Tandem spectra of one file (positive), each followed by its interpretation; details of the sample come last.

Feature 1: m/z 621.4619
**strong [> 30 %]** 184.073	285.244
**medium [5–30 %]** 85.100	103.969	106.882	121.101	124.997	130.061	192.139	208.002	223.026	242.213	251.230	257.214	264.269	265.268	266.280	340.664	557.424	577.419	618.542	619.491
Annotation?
Low-mass fragments fit 121.101 C9H13+, 85.100 C6H13+. No formula scored well. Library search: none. Eluted at 550 s.

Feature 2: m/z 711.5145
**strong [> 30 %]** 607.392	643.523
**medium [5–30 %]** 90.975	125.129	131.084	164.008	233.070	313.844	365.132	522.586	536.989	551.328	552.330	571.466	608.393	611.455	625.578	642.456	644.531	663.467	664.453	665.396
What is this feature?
No formula scored well. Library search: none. Eluted at 785 s.

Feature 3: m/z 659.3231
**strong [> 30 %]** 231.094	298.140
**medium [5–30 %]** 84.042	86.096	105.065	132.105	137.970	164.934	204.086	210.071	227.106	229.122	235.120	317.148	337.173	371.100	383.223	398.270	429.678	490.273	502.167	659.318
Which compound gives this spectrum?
Low-mass fragments fit 105.065 C3H9N2O2+, 86.096 C5H12N+. Commonly read as 86.096 (leucine or isoleucine immonium), though other structures fit. No formula scored well. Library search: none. Eluted at 191 s.

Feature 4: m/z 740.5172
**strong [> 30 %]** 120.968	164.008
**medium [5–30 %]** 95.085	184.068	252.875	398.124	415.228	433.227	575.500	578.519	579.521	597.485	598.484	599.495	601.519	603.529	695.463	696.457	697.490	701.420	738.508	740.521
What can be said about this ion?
Precursor loses C2H8NO4P to 599.495. Low-mass fragments fit 95.085 C7H11+. No formula scored well. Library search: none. Eluted at 728 s.

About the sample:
Source given for the study: Homo sapiens
MS platform: maXis
Preparation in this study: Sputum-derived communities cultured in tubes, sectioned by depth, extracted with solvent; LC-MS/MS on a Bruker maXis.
Sample metadata: material: sputum culture section
Data set: 3D WinCF Tubes
